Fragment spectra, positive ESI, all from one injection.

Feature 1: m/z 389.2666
83.0857 (1, C6H11+), 95.0855 (2, C7H11+), 105.0702 (1, C8H9+), 107.0857 (1, C8H11+), 109.1016 (4, C8H13+), 119.0859 (2, C9H11+), 121.1018 (1, C9H13+), 122.0728 (1), 123.0427 (1), 123.0808 (2, C8H11O+), 129.0702 (1, C10H9+), 133.1013 (1, C10H13+), 137.0585 (1), 137.0963 (17, C9H13O+), 144.0940 (4, C11H12+•), 145.1013 (1, C11H13+), 161.0959 (1, C11H13O+), 169.1020 (1, C13H13+), 171.0804 (1, C12H11O+), 172.0887 (3, C12H12O+•), 173.1330 (1, C13H17+), 175.1138 (1), 183.1026 (1, C10H15O3+), 184.8897 (3), 232.9968 (1), 251.0067 (16), 357.2072 (1), 389.2691 (100, C24H37O4+ (precursor))
Which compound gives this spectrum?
Best ion formula, uncertain: C24H37O4+. Confidence 0.66. Observed at 10.5 min.

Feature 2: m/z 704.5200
83.0858 (2), 85.1014 (18, C6H13+), 87.0442 (12, C4H7O2+), 89.0598 (100, C4H9O2+), 99.1170 (3), 107.0705 (3), 117.0913 (6, C6H13O2+), 131.0703 (4), 133.0860 (57, C6H13O3+), 141.1638 (3), 161.1180 (1), 177.1122 (18, C8H17O4+), 221.1390 (5, C10H21O5+), 273.2424 (2), 283.1750 (2), 447.3466 (5), 547.3293 (1), 687.4902 (2), 704.5203 (2, C34H74NO13+ (precursor))
Best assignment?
[M+NH4]+ of C34H70O13; a weak lead is CCCCCCCCCCOCCOCCOCCOCCOCCOCCOCCOCCOCCOCCOCCOCCO or something close to it. Class: Organooxygen compounds. Confidence 0.54. Observed at 10.2 min.
Ranked candidates for C34H70O13 [M+NH4]+: CCCCCCCCCCOCCOCCOCCOCCOCCOCCOCCOCCOCCOCCOCCOCCO: 0.54; something else: 0.46

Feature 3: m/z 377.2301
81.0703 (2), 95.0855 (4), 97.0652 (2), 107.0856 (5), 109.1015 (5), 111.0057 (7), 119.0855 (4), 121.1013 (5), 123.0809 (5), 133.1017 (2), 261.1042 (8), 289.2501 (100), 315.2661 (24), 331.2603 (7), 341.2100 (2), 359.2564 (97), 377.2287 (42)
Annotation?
Best ion formula, uncertain: C20H34NaO5+. Observed at 10.4 min.

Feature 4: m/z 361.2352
81.0702 (2, C6H9+), 83.0857 (1, C6H11+), 91.0541 (2, C7H7+), 95.0857 (4, C7H11+), 105.0336 (14, C7H5O+), 106.0368 (5), 106.0496 (1), 107.0857 (5, C8H11+), 109.0649 (1, C7H9O+), 109.1011 (2, C8H13+), 119.0857 (2, C9H11+), 121.1013 (4, C9H13+), 123.0804 (2, C8H11O+), 123.1168 (1, C9H15+), 129.0548 (1, C6H9O3+), 133.1007 (1, C10H13+), 135.1167 (2, C10H15+), 163.0757 (18, C10H11O2+), 164.0787 (19), 169.1008 (1, C13H13+), 173.1332 (1, C13H17+), 177.0883 (1, C9H14NaO2+), 183.1168 (1, C14H15+), 221.1336 (1), 279.1573 (1, C14H24NaO4+), 320.2560 (2), 343.2266 (2), 361.2356 (100, C20H34NaO4+ (precursor))
Annotation?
Best ion formula, uncertain: C20H34NaO4+. Confidence 0.73. Observed at 10.5 min.

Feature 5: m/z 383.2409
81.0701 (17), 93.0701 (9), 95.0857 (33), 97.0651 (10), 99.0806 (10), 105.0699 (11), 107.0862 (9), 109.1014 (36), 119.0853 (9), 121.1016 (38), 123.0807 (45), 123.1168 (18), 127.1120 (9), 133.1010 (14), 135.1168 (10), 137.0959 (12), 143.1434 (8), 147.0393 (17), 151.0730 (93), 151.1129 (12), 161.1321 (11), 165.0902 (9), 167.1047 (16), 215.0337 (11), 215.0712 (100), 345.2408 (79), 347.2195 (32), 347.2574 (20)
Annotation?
Neutral losses: 2 H2O to 347.2195. By mass alone: 161.1321 C12H17+, 143.1434 C9H19O+, 135.1168 C10H15+, 133.1010 C10H13+, 127.1120 C8H15O+, 123.1168 C9H15+, 123.0807 C8H11O+, 121.1016 C9H13+, 119.0853 C9H11+, 109.1014 C8H13+, 107.0862 C8H11+, 105.0699 C8H9+, 99.0806 C6H11O+, 97.0651 C6H9O+, 95.0857 C7H11+, 93.0701 C7H9+, 81.0701 C6H9+. Observed at 10.6 min.

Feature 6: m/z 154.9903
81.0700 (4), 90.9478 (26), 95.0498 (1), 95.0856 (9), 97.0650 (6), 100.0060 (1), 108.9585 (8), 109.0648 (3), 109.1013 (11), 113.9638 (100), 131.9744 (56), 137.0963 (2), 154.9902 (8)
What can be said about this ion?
Reads as iron adduct ion (FeC4H7N2O+). Confidence 0.92. Observed at 10.4 min.

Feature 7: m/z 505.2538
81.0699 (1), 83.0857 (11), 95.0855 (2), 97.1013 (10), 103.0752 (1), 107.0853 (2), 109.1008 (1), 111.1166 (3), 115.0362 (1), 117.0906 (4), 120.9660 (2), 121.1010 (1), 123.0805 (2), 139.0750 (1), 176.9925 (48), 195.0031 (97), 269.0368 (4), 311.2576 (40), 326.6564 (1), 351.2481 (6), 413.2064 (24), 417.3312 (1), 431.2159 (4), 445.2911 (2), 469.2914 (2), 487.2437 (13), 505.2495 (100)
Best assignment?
Neutral losses: H2O to 487.2437. Tentative formulas, best first: C22H43NaO9P+, score 0.75. The first would be C22H43O9P as [M+Na]+. Under C22H43NaO9P+: fragments: 487.2437 C22H41NaO8P+, 431.2159 C19H37NaO7P+, 413.2064 C19H35NaO6P+, 311.2576 C19H35O3+, 195.0031 C3H9NaO6P+, 176.9925 C3H7NaO5P+, 97.1013 C7H13+, 83.0857 C6H11+. Observed at 10.6 min.

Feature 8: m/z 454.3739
83.0860 (1), 85.0645 (2), 85.1014 (16, C6H13+), 89.0598 (100, C4H9O2+), 95.0856 (2), 97.1013 (3), 99.1169 (3), 107.0706 (3), 109.1016 (2), 117.0910 (3), 123.0807 (7, C8H11O+), 125.0968 (2), 133.0860 (64, C6H13O3+), 139.0749 (1), 155.1804 (2), 171.8372 (1), 177.1123 (17, C8H17O4+), 195.1222 (2), 239.1488 (2), 243.2320 (6, C15H31O2+), 283.1750 (23, C12H27O7+), 287.2590 (3), 345.2380 (3), 372.1645 (3), 390.3387 (2), 413.2658 (3), 437.3473 (20, C23H49O7+), 447.3482 (3)
Best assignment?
[M+NH4]+ of C23H48O7; a weak lead is CCCCCCCCCCCOCCOCCOCCOCCOCCOCCO or something close to it. Confidence 0.66. Observed at 10.6 min.
Ranked candidates for C23H48O7 [M+NH4]+: CCCCCCCCCCCOCCOCCOCCOCCOCCOCCO: 0.66; something else: 0.34

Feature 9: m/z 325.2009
81.0701 (6, C6H9+), 93.0700 (3), 95.0856 (7, C7H11+), 107.0856 (6, C8H11+), 109.1014 (8, C8H13+), 111.0442 (5, C6H7O2+), 115.0391 (4), 119.0855 (4), 121.1011 (7, C9H13+), 123.0803 (4), 123.1169 (4, C9H15+), 133.1012 (3), 135.1171 (4, C10H15+), 145.1015 (4), 147.1171 (3), 149.1325 (4), 153.0545 (9, C8H9O3+), 163.1118 (3), 181.0499 (6, C9H9O4+), 181.1226 (4), 191.1069 (6, C12H15O2+), 209.1175 (99, C12H17O3+), 215.1799 (3), 233.1904 (3), 237.1124 (100, C13H17O4+), 269.1385 (22, C14H21O5+), 293.1760 (9, C17H25O4+), 325.2011 (5, C18H29O5+ (precursor))
What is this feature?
C18H29O5+; most likely C18H28O5 as [M+H]+. No structure assigned. Confidence 0.81. Observed at 10.1 min.

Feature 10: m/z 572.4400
85.1015 (21, C6H13+), 87.0443 (3), 89.0599 (100, C4H9O2+), 101.0601 (3), 117.0913 (6, C6H13O2+), 121.1013 (4), 123.0807 (5, C8H11O+), 133.0861 (71, C6H13O3+), 136.0357 (3), 177.1121 (17, C8H17O4+), 415.2523 (5), 447.3448 (4), 555.4112 (15, C28H59O10+)
Identity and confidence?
[M+NH4]+ of C28H58O10; a weak lead is CCCCCCCCCCOCCOCCOCCOCCOCCOCCOCCOCCOCCO or something close to it. Class: Organooxygen compounds. Confidence 0.50. Observed at 10.3 min.
Ranked candidates for C28H58O10 [M+NH4]+: CCCCCCCCCCOCCOCCOCCOCCOCCOCCOCCOCCOCCO: 0.50; CC(C)CCCCCCCOCCOCCOCCOCCOCCOCCOCCOCCOCCO: 0.04; something else: 0.46

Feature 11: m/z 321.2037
81.0702 (21, C6H9+), 93.0702 (13, C7H9+), 95.0856 (21, C7H11+), 105.0701 (12, C8H9+), 107.0856 (25, C8H11+), 109.0652 (11, C7H9O+), 109.1013 (26, C8H13+), 119.0857 (13, C9H11+), 121.1014 (23, C9H13+), 123.0806 (28, C8H11O+), 123.1169 (14, C9H15+), 133.1015 (18, C10H13+), 135.1172 (14, C10H15+), 137.0965 (7, C9H13O+), 145.1018 (14, C11H13+), 147.1169 (18, C11H15+), 149.0966 (12, C10H13O+), 149.1328 (12, C11H17+), 151.1120 (11, C10H15O+), 159.1172 (11, C12H15+), 171.1170 (11, C13H15+), 173.1331 (12, C13H17+), 175.1473 (10, C13H19+), 187.1484 (6, C14H19+), 257.2265 (19), 275.2365 (15), 303.2313 (31), 321.2039 (100, C17H30NaO4+ (precursor))
Identity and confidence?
Best ion formula, uncertain: C17H30NaO4+. Another ion of the same compound would help confirm this. Confidence 0.87. Observed at 10.5 min.

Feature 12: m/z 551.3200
75.0446 (1, C3H7O2+), 89.0597 (1, C4H9O2+), 90.9074 (1), 101.0599 (3, C5H9O2+), 103.0756 (3, C5H11O2+), 107.0854 (1, C8H11+), 115.0757 (1, C6H11O2+), 117.0911 (4, C6H13O2+), 121.1014 (1, C9H13+), 123.0800 (1, C8H11O+), 151.0734 (1, C7H12NaO2+), 161.1176 (1, C8H17O3+), 173.1180 (1, C9H17O3+), 195.1001 (3, C9H16NaO3+), 204.0185 (1), 205.1202 (1, C11H18NaO2+), 253.1050 (1, C11H18NaO5+), 277.1771 (1, C15H26NaO3+), 303.1928 (1, C17H28NaO3+), 321.2033 (14, C17H30NaO4+), 335.1837 (8, C17H28NaO5+), 407.2078 (1), 425.2145 (7, C20H34NaO8+), 447.2384 (1), 447.3466 (1), 461.2886 (8), 533.3053 (1), 551.3193 (100, C28H48NaO9+ (precursor))
Identity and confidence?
Best ion formula, uncertain: C28H48NaO9+. Confidence 0.51. Observed at 10.2 min.

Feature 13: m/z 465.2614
81.0701 (7, C6H9+), 83.0856 (16, C6H11+), 93.0700 (6, C7H9+), 95.0856 (8, C7H11+), 97.0647 (5, C6H9O+), 97.1013 (16, C7H13+), 98.9842 (21, H4O4P+), 107.0857 (5, C8H11+), 109.1012 (6, C8H13+), 111.1170 (4, C8H15+), 119.0856 (2), 121.1013 (11, C9H13+), 123.0805 (11, C8H11O+), 123.1169 (4), 125.0960 (4), 129.0548 (2), 135.1168 (7, C10H15+), 136.9996 (4), 155.0106 (54, C3H8O5P+), 163.1480 (2), 211.0367 (2), 221.1535 (3), 237.2219 (8, C16H29O+), 311.2576 (100, C19H35O3+), 429.2621 (4), 447.2509 (17, C22H40O7P+), 447.3469 (2), 465.2668 (6, C22H42O8P+ (precursor))
Which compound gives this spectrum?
Best ion formula, uncertain: C22H42O8P+. Confidence 0.81. Observed at 10.6 min.

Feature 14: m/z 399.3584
81.0702 (1), 83.0858 (1), 85.1013 (2), 93.0702 (2), 95.0495 (1), 95.0855 (3), 97.0651 (1), 101.0601 (1), 107.0859 (3), 109.1012 (5, C8H13+), 119.0858 (1), 121.1012 (3), 123.0805 (1), 123.1169 (1), 133.1006 (1), 137.0962 (1), 145.1015 (1), 149.0969 (1), 159.1173 (1), 296.2946 (100, C19H38NO+), 357.1448 (1), 358.1512 (8), 361.2367 (3), 381.3146 (7)
Which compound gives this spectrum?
[M+H]+ of C23H46N2O3; probably pendecamaine, CCCCCCCCCCCCCCCC(=O)NCCC[N+](C)(C)CC(=O)[O-] or a near isomer. Class: Carboxylic acids and derivatives. Confidence 0.79. Observed at 10.2 min.
Ranked candidates for C23H46N2O3 [M+H]+: pendecamaine, CCCCCCCCCCCCCCCC(=O)NCCC[N+](C)(C)CC(=O)[O-]: 0.79; something else: 0.21

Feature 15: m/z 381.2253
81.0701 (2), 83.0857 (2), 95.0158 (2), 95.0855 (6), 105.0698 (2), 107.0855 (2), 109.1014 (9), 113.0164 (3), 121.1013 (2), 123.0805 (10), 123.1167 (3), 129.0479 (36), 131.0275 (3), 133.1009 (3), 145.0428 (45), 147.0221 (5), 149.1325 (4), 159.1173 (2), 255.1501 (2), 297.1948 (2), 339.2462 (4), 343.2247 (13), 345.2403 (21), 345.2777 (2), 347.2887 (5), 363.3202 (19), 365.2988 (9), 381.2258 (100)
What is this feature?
By mass alone: 149.1325 C11H17+, 133.1009 C10H13+, 123.1167 C9H15+, 123.0805 C8H11O+, 109.1014 C8H13+, 95.0855 C7H11+, 81.0701 C6H9+. Observed at 10.6 min.

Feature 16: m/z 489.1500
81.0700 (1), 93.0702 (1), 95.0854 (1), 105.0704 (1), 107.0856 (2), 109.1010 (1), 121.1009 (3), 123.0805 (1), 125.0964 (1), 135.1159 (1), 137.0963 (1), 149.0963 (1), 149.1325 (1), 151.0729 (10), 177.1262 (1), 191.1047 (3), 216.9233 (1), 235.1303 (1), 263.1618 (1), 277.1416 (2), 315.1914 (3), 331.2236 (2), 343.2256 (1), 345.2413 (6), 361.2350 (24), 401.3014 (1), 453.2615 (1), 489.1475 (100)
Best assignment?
By mass alone: 149.0963 C10H13O+, 137.0963 C9H13O+, 123.0805 C8H11O+, 121.1009 C9H13+, 109.1010 C8H13+, 107.0856 C8H11+, 93.0702 C7H9+, 81.0700 C6H9+. Observed at 10.5 min.

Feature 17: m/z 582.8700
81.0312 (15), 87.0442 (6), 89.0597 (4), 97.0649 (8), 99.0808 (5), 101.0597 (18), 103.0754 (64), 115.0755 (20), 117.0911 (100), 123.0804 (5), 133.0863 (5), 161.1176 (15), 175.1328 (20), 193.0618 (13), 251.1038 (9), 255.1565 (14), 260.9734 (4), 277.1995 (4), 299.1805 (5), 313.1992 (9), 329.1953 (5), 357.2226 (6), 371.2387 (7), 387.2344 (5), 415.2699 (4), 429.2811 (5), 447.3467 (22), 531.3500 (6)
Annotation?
By mass alone: 161.1176 C8H17O3+, 123.0804 C8H11O+, 117.0911 C6H13O2+, 115.0755 C6H11O2+, 103.0754 C5H11O2+, 101.0597 C5H9O2+, 99.0808 C6H11O+, 97.0649 C6H9O+, 87.0442 C4H7O2+. Observed at 10.4 min.

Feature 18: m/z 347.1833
81.0338 (4, C5H5O+), 81.0701 (8, C6H9+), 93.0701 (10, C7H9+), 95.0856 (9, C7H11+), 97.0647 (12, C6H9O+), 105.0698 (5, C8H9+), 107.0857 (5, C8H11+), 109.0650 (4, C7H9O+), 109.1012 (11, C8H13+), 111.0803 (4, C7H11O+), 119.0857 (11, C9H11+), 121.1014 (14, C9H13+), 123.0805 (15, C8H11O+), 131.0859 (7, C10H11+), 133.1008 (4, C10H13+), 135.0805 (4, C9H11O+), 137.0960 (8, C9H13O+), 139.0753 (17, C8H11O2+), 145.1015 (5, C11H13+), 147.0806 (10, C10H11O+), 147.1169 (4, C11H15+), 149.0961 (10, C10H13O+), 151.0755 (4, C9H11O2+), 161.0964 (11, C11H13O+), 171.1174 (4, C13H15+), 179.0679 (9, C8H12NaO3+), 203.1434 (9, C14H19O+), 347.1824 (100, C18H28NaO5+ (precursor))
Best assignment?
C18H28NaO5+; most likely C18H28O5 as [M+Na]+. No structure assigned. Confidence 0.76. Observed at 10.1 min.

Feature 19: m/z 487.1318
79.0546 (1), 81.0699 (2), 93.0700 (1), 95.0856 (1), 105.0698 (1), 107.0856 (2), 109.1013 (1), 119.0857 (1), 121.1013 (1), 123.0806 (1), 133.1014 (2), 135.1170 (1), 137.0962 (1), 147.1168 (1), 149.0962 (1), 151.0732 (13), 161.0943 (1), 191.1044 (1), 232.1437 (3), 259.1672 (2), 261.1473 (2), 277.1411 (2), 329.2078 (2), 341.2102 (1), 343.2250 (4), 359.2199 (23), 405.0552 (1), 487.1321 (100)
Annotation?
By mass alone: 133.1014 C10H13+, 123.0806 C8H11O+, 109.1013 C8H13+, 107.0856 C8H11+, 95.0856 C7H11+, 81.0699 C6H9+. Observed at 10.3 min.

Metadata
Source: Pseudo-nitzschia galaxiae
Instrument: Q-Exactive
Preparation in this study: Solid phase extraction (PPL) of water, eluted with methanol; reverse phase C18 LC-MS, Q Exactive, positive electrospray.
Material: culture dissolved organic matter
Extract: filtered (DOM)
Title: Pseudonitzschia Metabolomes
